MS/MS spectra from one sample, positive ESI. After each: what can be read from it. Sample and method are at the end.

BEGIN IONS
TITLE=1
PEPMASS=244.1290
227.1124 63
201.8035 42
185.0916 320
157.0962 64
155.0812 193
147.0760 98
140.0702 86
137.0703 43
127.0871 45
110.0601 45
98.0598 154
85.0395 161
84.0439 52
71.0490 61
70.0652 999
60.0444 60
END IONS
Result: Main product ions: 185.0916 C8H13N2O3+, 70.0652 C4H8N+. Tentative composition C10H18N3O4+. Estimated probability 0.70. tR 14.8 min.

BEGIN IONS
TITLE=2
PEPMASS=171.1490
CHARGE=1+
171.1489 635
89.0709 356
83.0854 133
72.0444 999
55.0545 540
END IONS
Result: Fragments: 89.0709 C3H9N2O+, 72.0444 C3H6NO+, 55.0545 C4H7+. [M+H]+ of C9H18N2O, probably 3-Cyclohexyl-1,1-dimethylurea, CN(C)C(=O)NC1CCCCC1. Estimated probability 0.71. tR 14.8 min.
Structure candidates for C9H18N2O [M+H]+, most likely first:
  0.71 3-Cyclohexyl-1,1-dimethylurea, CN(C)C(=O)NC1CCCCC1
  0.29 none of these

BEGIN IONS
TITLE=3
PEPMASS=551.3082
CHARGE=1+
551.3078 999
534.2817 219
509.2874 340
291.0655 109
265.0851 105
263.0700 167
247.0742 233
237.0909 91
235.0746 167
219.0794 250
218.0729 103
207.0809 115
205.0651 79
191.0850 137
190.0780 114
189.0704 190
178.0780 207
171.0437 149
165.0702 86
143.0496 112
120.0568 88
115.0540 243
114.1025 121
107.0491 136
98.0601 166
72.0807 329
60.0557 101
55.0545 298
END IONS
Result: Mass differences fit NH3 to 534.2817. Fragments: 509.2874 C27H37N6O4+, 72.0807 C4H10N+. [M+H]+ of C28H38N8O4; best candidate, uncertain: Hordatine A, NC(N)=NCCCCNC(=O)C=Cc1ccc2c(c1)C(C(=O)NCCCCN=C(N)N)C(c1ccc(O)cc1)O2. Likely class: 2-arylbenzofuran flavonoids. Estimated probability 0.67. tR 14.8 min.
Structure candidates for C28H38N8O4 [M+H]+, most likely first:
  0.67 Hordatine A, NC(N)=NCCCCNC(=O)C=Cc1ccc2c(c1)C(C(=O)NCCCCN=C(N)N)C(c1ccc(O)cc1)O2
  0.33 none of these

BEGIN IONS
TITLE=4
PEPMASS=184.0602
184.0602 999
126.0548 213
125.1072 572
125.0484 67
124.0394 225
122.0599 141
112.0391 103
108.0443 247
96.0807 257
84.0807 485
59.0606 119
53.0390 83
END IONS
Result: Mass differences fit C2H4O2 to 124.0394. Assigned ions: 126.0548 C6H8NO2+, 124.0394 C6H6NO2+, 122.0599 C7H8NO+, 108.0443 C6H6NO+, 96.0807 C6H10N+, 84.0807 C5H10N+. Tentative composition C8H10NO4+. Estimated probability 0.50. tR 14.9 min.

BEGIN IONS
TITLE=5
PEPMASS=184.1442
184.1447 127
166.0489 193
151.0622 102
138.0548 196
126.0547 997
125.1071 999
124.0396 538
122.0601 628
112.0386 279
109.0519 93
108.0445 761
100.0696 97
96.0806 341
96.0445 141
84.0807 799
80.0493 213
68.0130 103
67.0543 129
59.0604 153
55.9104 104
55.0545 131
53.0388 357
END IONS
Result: Tentative composition C9H18N3O+. This spectrum alone may not be enough to confirm it. tR 14.9 min.

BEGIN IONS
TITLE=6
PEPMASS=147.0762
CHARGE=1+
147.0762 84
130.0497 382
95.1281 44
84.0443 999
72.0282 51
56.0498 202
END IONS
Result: Mass differences fit NH3 to 130.0497. Fragments: 130.0497 C5H8NO3+, 84.0443 C4H6NO+, 56.0498 C3H6N+. [M+H]+ of C5H10N2O3, probably Glutamine, NC(=O)CCC(N)C(=O)O. Estimated probability 0.75. tR 15.0 min.
Structure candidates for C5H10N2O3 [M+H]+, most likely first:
  0.75 Glutamine, NC(=O)CCC(N)C(=O)O
  0.04 [(1R)-1,4-diamino-4-oxobutyl] formate, NC(=O)CCC(N)OC=O
  0.03 4-amino-4-formamidobutanoic acid, NC(CCC(=O)O)NC=O
  0.18 none of these

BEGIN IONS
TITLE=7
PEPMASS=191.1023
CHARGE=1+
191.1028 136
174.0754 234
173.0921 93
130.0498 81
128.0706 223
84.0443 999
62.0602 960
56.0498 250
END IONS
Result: Mass differences fit NH3 to 174.0754, C5H7NO3 to 62.0602. Main product ions: 174.0754 C7H12NO4+, 173.0921 C7H13N2O3+, 128.0706 C6H10NO2+, 84.0443 C4H6NO+, 62.0602 C2H8NO+, 56.0498 C3H6N+. [M+H]+ of C7H14N2O4; best candidate, uncertain: n5-(2-hydroxyethyl)-l-glutamine, NC(CCC(=O)NCCO)C(=O)O. Estimated probability 0.63. tR 15.0 min.
Structure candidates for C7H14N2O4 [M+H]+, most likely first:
  0.63 n5-(2-hydroxyethyl)-l-glutamine, NC(CCC(=O)NCCO)C(=O)O
  0.12 2-amino-5-(2-aminoethoxy)-5-oxopentanoic acid, NCCOC(=O)CCC(N)C(=O)O
  0.25 none of these

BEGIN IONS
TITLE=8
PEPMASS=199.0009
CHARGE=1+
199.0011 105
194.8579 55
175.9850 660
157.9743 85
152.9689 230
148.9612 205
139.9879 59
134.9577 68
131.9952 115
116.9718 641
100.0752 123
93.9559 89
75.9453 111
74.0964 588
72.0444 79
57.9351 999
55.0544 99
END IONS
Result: Likely inorganic or metal-containing ion. Estimated probability 0.80. tR 15.1 min.

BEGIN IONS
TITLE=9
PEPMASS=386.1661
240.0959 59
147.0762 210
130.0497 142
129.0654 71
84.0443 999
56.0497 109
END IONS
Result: Main product ions: 147.0762 C5H11N2O3+, 84.0443 C4H6NO+. Tentatively NC(=O)CCC(NC(=O)C(CCC(N)=O)NC(=O)C1CCC(=O)N1)C(=O)O or a related isomer (C15H23N5O7, [M+H]+). Estimated probability 0.50. tR 15.4 min.
Structure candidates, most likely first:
  0.34 NC(=O)CCC(NC(=O)C(CCC(N)=O)NC(=O)C1CCC(=O)N1)C(=O)O as [M+H]+
  0.03 Glu-Gln-Gln, NC(=O)CCC(NC(=O)C(CCC(N)=O)NC(=O)C(N)CCC(=O)O)C(=O)O as [M+H-H2O]+
  0.63 none of these

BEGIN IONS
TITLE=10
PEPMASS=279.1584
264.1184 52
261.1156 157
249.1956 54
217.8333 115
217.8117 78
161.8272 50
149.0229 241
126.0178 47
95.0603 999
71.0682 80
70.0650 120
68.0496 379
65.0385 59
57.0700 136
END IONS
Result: Fragments with one fitting formula: 95.0603 C5H7N2+, 70.0650 C4H8N+, 68.0496 C4H6N+, 65.0385 C5H5+, 57.0700 C4H9+. Formula: undetermined. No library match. tR 15.5 min.

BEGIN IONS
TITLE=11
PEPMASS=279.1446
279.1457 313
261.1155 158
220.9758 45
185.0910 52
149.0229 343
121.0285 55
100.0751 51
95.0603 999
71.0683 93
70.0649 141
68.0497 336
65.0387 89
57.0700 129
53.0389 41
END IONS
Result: Fragments: 149.0229 C8H5O3+, 95.0603 C5H7N2+. Tentative composition C13H19N4O3+. Estimated probability 0.56. tR 15.5 min.

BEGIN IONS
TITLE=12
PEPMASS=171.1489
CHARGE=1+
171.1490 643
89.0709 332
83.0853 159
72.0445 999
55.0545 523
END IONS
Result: [M+H]+ of C9H18N2O, probably 3-Cyclohexyl-1,1-dimethylurea, CN(C)C(=O)NC1CCCCC1. Estimated probability 0.71. tR 15.5 min.
Structure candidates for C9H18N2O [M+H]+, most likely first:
  0.71 3-Cyclohexyl-1,1-dimethylurea, CN(C)C(=O)NC1CCCCC1
  0.29 none of these

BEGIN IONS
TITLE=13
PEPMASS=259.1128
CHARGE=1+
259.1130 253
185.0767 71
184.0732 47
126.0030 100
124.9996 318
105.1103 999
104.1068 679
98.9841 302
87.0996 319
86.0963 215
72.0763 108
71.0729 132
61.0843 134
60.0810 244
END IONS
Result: The ion is C8H21NO6P+. The selected precursor is its M+1 isotope peak. Estimated probability 0.97. tR 15.5 min.

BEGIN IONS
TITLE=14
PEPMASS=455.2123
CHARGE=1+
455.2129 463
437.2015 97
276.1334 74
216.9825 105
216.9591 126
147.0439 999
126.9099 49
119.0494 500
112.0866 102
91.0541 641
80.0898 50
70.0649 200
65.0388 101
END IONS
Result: Fragments with one fitting formula: 112.0866 C5H10N3+, 91.0541 C7H7+, 70.0649 C4H8N+, 65.0388 C5H5+. Possible markers: 91.0541 (benzyl or tropylium), 70.0649 (proline immonium). Formula candidates: C20H31N4O8+, score 0.20. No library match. tR 15.5 min.

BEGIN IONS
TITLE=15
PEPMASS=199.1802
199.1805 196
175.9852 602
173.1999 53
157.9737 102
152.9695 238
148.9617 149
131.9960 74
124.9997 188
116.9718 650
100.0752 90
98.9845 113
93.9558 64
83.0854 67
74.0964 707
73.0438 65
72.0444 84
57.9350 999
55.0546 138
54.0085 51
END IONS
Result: Tentative composition C11H23N2O+. This spectrum alone may not be enough to confirm it. Some main peaks are unassigned, so the spectrum may be mixed. tR 15.6 min.

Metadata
Mass spectrometer: Q Exactive
Method: positive mode, MS2
Run type: pooled QC
Project: "BeerOmics" Cold Spring Harbor metabolomics course
Repository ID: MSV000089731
